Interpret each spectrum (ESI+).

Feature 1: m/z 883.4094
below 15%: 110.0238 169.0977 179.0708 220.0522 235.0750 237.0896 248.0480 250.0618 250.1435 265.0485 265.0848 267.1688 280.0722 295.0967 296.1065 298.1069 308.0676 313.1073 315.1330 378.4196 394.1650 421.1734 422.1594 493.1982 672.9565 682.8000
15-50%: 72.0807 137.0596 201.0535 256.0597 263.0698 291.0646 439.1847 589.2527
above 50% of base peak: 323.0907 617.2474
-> Fragments with one fitting formula: 137.0596 C8H9O2+, 72.0807 C4H10N+. It comes off at 296 s.

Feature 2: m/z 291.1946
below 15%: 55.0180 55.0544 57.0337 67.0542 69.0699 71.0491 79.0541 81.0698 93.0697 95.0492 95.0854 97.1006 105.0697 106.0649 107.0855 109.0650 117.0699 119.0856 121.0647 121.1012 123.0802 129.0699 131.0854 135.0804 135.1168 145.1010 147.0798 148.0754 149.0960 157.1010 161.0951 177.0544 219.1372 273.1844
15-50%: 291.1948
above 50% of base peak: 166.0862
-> Ion formula C18H27O3+; adduct and structure open. Some main peaks are unassigned, so the spectrum may be mixed. It comes off at 297 s.

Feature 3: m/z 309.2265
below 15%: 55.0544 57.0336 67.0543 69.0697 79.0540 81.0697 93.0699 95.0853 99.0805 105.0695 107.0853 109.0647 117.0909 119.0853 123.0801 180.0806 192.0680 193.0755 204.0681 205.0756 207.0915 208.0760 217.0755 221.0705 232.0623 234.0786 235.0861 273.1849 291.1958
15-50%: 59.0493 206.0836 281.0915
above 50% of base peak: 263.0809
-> Tentative composition C15H33O6+. Some main peaks are unassigned, so the spectrum may be mixed. It comes off at 298 s.

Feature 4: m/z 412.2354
below 15%: 72.0807 99.0803 [C6H11O+] 105.0700 [C8H9+] 109.1010 [C8H13+] 119.0494 [C8H7O+] 119.0856 [C9H11+] 123.1168 [C9H15+] 137.1323 [C10H17+] 146.0315 151.1114 [C10H15O+] 236.1463 265.1533 266.1562 [C15H24NOS+]
15-50%: 55.0543 [C4H7+] 67.0543 [C5H7+] 69.0699 [C5H9+] 79.0541 [C6H7+] 81.0698 [C6H9+] 83.0852 [C6H11+] 91.0541 [C7H7+] 93.0697 [C7H9+] 95.0853 [C7H11+] 97.1012 [C7H13+] 107.0855 [C8H11+] 117.0331 [C8H5O+] 125.0959 [C8H13O+] 145.0283 [C9H5O2+] 148.0473 178.0578 235.1436 295.2269
above 50% of base peak: 147.0440 [C9H7O2+] 177.0544 [C10H9O3+] 189.1120 [C9H17O4+] 277.2155 279.2311
-> C18H38NO7S+; most likely C18H34O7S as [M+NH4]+. No structure assigned. It comes off at 298 s.

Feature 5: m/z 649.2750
below 15%: 107.0487 [C7H7O+] 110.0712 117.0331 [C8H5O+] 140.0467 155.0697 [C8H11O3+] 173.0596 [C11H9O2+] 235.0748 [C16H11O2+] 246.0673 247.0756 [C17H11O2+] 249.0541 [C16H9O3+] 260.0465 263.0693 [C17H11O3+] 264.0771 265.1541 [C14H21N2O3+] 275.0695 [C18H11O3+] 277.0488 [C17H9O4+] 280.1173 [C14H18NO5+] 289.0494 291.1322 292.0727 [C18H12O4+•] 305.0443 443.2186 [C24H31N2O6+] 473.2278 [C25H33N2O7+] 649.2809 [C35H41N2O10+ precursor]
15-50%: 145.0283 [C9H5O2+] 167.0701 [C9H11O3+] 177.0546 [C10H9O3+] 213.0540 [C13H9O3+] 231.0644 [C13H11O4+] 303.0644 [C19H11O4+] 320.0666 [C19H12O5+•] 335.0904 [C20H15O5+] 355.1154 385.1283 [C21H21O7+]
above 50% of base peak: 201.0542 [C12H9O3+] 367.1167 [C21H19O6+]
-> C35H41N2O10+; most likely C35H40N2O10 as [M+H]+. No structure assigned. It comes off at 300 s.
Ranked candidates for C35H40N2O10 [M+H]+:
- COc1cc(C=CC(=O)NCCCCNC(=O)C=Cc2cc(OC)c3c(c2)C(CO)C(c2cc(OC)c(O)c(OC)c2)O3)ccc1O (in silico) (0.10)
- none of these (0.90)

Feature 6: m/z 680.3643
below 15%: 53.9801 124.0761 [C7H10NO+] 140.0703 [C7H10NO2+] 146.0604 [C9H8NO+] 164.0705 [C9H10NO2+] 176.0701 [C10H10NO2+] 204.0624 [C9H11NNaO3+] 263.1155 [C15H16N2NaO+] 265.1331 [C17H17N2O+] 295.1040 310.1309 [C19H17N3Na+] 338.1259 369.1450 371.1574 [C18H24N2NaO5+] 385.1399 478.1982 494.2264 527.2352 [C26H36N2NaO8+] 680.3727
15-50%: 166.0865 [C9H12NO2+] 279.1130 297.1222 [C17H17N2O3+] 309.1232 [C18H17N2O3+] 337.1166 339.1323 462.2025 635.3014
above 50% of base peak: 603.2800
-> Tentative composition C34H51N5NaO8+. Another ion of the same compound would help confirm this. It comes off at 302 s.

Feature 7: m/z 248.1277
below 15%: 79.0541 91.0637 129.9231 171.8371 202.1223 [C13H16NO+ (loss of CH2O2)]
15-50%: 248.1285 [C14H18NO3+ precursor]
above 50% of base peak: 70.0651 [C4H8N+] 105.0698 [C8H9+] 116.0704 [C5H10NO2+]
-> Tentatively 1-(3-phenylpropanoyl)pyrrolidine-2-carboxylic acid, O=C(O)C1CCCN1C(=O)CCc1ccccc1 (C14H17NO3, [M+H]+). Class: Carboxylic acids and derivatives. It comes off at 302 s.
Ranked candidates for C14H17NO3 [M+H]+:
- 1-(3-phenylpropanoyl)pyrrolidine-2-carboxylic acid, O=C(O)C1CCCN1C(=O)CCc1ccccc1 (0.69)
- none of these (0.31)

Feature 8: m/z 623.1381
below 15%: 79.0540 [C6H7+] 95.0489 [C6H7O+] 119.0492 [C8H7O+] 123.0435 [C7H7O2+] 131.0488 [C9H7O+] 132.0567 133.0281 [C8H5O2+] 135.0439 [C8H7O2+] 137.0593 [C8H9O2+] 149.0233 [C8H5O3+] 153.0540 [C8H9O3+] 163.0390 [C9H7O3+] 165.0546 [C9H9O3+] 176.0461 177.0546 [C10H9O3+] 178.0626 180.0780 190.0619 192.0775 [C11H12O3+•] 297.0746 [C17H13O5+] 310.0464 370.0668 384.0822 399.1056 [C21H19O8+]
15-50%: 107.0491 [C7H7O+] 147.0439 [C9H7O2+] 179.0694 [C10H11O3+] 191.0697 [C11H11O3+] 209.0440 [C10H9O5+] 219.0286 [C11H7O5+] 325.0687 353.0658 [C19H13O7+]
above 50% of base peak: 167.0700 [C9H11O3+] 385.0900 [C20H17O8+] 397.0902 [C21H17O8+] 415.1010 [C21H19O9+]
-> C31H27O14+; most likely C31H26O14 as [M+H]+. No structure assigned. It comes off at 302 s.

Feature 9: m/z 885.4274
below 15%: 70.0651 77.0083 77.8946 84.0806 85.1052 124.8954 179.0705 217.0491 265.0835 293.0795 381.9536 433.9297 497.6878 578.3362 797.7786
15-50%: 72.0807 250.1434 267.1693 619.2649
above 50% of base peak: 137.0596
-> Fragments with one fitting formula: 137.0596 C8H9O2+, 84.0806 C5H10N+, 72.0807 C4H10N+. It comes off at 306 s.

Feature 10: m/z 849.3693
below 15%: 70.0649 [C4H8N+] 89.1066 [C4H13N2+] 91.0543 [C7H7+] 98.0598 [C5H8NO+] 115.0866 [C5H11N2O+] 119.0490 [C8H7O+] 201.0546 [C12H9O3+] 218.9660 233.0600 [C16H9O2+] 264.9712 265.0820 [C12H13N2O5+] 291.1324 [C15H19N2O4+] 293.0450 307.0962 319.0560 [C14H11N2O7+] 422.1574 585.2204 615.2258 631.0156 818.8770 849.3589
15-50%: 72.0806 [C4H10N+] 117.0333 [C8H5O+] 235.1432 [C13H19N2O2+] 261.1227 [C14H17N2O3+] 265.1539 [C14H21N2O3+] 308.0672 323.0906 [C19H15O5+] 325.1049 [C17H15N3O4+•] 351.0845 439.1858 [C24H27N2O6+] 673.3186 703.3326 [C38H47N4O9+]
above 50% of base peak: 145.0282 [C9H5O2+] 147.0439 [C9H7O2+] 177.0541 [C10H9O3+]
-> C47H53N4O11+; most likely C47H52N4O11 as [M+H]+. No structure assigned. It comes off at 310 s.

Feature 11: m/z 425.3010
below 15%: 56.0497 67.0540 69.0696 75.9407 81.0696 [C6H9+] 86.0965 93.0634 93.0696 95.0855 105.0699 107.0851 109.1016 110.0594 110.0713 119.0490 [C8H7O+] 119.0857 124.0754 132.0764 133.1013 145.0285 [C9H5O2+] 145.1010 146.0310 147.0441 [C9H7O2+] 177.0544 [C10H9O3+] 201.2183 215.1439 250.2153 [C16H28NO+] 278.2108 [C17H28NO2+] 308.0676 321.0992 361.2849 379.2944 [C22H39N2O3+ (loss of CH2O2)] 389.2751 407.2893
15-50%: 425.3004 [C23H41N2O5+ precursor]
above 50% of base peak: 84.0807 [C5H10N+]
-> Tentative composition C23H41N2O5+. This scan alone may not settle the call. It comes off at 312 s.

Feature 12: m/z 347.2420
below 15%: 71.0491 [C4H7O+] 83.0489 83.0852 [C6H11+] 91.0645 97.0645 [C6H9O+] 97.1012 [C7H13+] 105.0696 [C8H9+] 107.0854 [C8H11+] 117.0697 [C9H9+] 119.0854 [C9H11+] 131.0849 [C10H11+] 133.1013 [C10H13+] 135.1166 [C10H15+] 145.1009 [C11H13+] 147.1165 [C11H15+] 149.0961 [C10H13O+] 153.0908 [C9H13O2+] 159.1167 [C12H15+] 161.1317 [C12H17+] 167.1067 [C10H15O2+] 173.1167 [C9H17O3+] 173.1320 [C13H17+] 257.1896 [C18H25O+ (loss of H10O5)] 265.2154 [C17H29O2+ (loss of CH6O4)]
15-50%: 55.0544 [C4H7+] 67.0542 [C5H7+] 69.0698 [C5H9+] 79.0540 [C6H7+] 81.0697 [C6H9+] 93.0698 [C7H9+] 95.0853 [C7H11+] 109.1010 [C8H13+] 121.1010 [C9H13+] 311.2215 [C18H31O4+ (loss of 2 H2O)]
above 50% of base peak: 275.1998 [C18H27O2+ (loss of H8O4)] 293.2104 [C18H29O3+ (loss of 3 H2O)]
-> C18H35O6+; most likely C18H34O6 as [M+H]+. No structure assigned. Class: Fatty Acyls. It comes off at 313 s.
Ranked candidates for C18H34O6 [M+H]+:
- Phloionic acid, O=C(O)CCCCCCCC(O)C(O)CCCCCCCC(=O)O (0.30)
- none of these (0.70)

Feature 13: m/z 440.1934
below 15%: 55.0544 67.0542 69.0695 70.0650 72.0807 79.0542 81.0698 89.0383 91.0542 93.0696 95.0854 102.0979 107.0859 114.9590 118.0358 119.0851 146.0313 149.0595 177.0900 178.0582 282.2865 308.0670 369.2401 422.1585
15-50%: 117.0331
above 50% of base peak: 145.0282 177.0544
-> Formula candidates: C20H31N3O6P+ (93% of fragment height); C25H27N3NaO3+ (93% of fragment height). Fragments with one fitting formula: 119.0851 C9H11+, 107.0859 C8H11+, 95.0854 C7H11+, 89.0383 C7H5+, 81.0698 C6H9+, 72.0807 C4H10N+. It comes off at 314 s.

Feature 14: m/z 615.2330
below 15%: 72.0807 85.0403 89.0386 [C7H5+] 91.0661 106.0411 119.0487 134.0360 135.0429 147.0441 149.0602 [C9H9O2+] 180.1016 201.0541 [C12H9O3+] 229.0465 256.0593 323.0916 [C19H15O5+] 341.1132 422.1585 468.4168 559.7770 612.2353 615.2311 [C34H35N2O9+ precursor]
15-50%: 117.0333 [C8H5O+] 439.1847 [C24H27N2O6+]
above 50% of base peak: 145.0283 [C9H5O2+] 177.0544 [C10H9O3+]
-> C34H35N2O9+; most likely C34H34N2O9 as [M+H]+. No structure assigned. It comes off at 315 s.

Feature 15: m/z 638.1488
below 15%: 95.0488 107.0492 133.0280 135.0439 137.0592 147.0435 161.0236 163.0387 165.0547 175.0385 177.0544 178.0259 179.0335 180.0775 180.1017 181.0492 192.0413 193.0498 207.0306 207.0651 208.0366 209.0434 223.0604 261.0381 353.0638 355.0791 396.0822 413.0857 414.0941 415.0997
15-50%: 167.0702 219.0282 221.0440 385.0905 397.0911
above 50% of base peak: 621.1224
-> Formula candidates: C31H28NO14+ (97% of fragment height). If right, neutral C31H24O14, [M+NH4]+. Assuming C31H28NO14+: peaks explained: 621.1224 C31H25O14+, 413.0857 C21H17O9+, 397.0911 C21H17O8+, 385.0905 C20H17O8+, 353.0638 C19H13O7+, 223.0604 C11H11O5+, 221.0440 C11H9O5+, 219.0282 C11H7O5+, 209.0434 C10H9O5+, 207.0651 C11H11O4+, 193.0498 C10H9O4+, 180.1017 C10H14NO2+, 179.0335 C9H7O4+, 177.0544 C10H9O3+, 167.0702 C9H11O3+, 165.0547 C9H9O3+, 163.0387 C9H7O3+, 161.0236 C9H5O3+, 147.0435 C9H7O2+, 133.0280 C8H5O2+, 107.0492 C7H7O+, 95.0488 C6H7O+. Precursor loses NH3 to 621.1224. It comes off at 315 s.

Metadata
Organism or sample type: Mus musculus
MS platform: Q Exactive
Extract: 70% methanol
Material: feces
Dataset: BAAT knockout mouse metabolome
MassIVE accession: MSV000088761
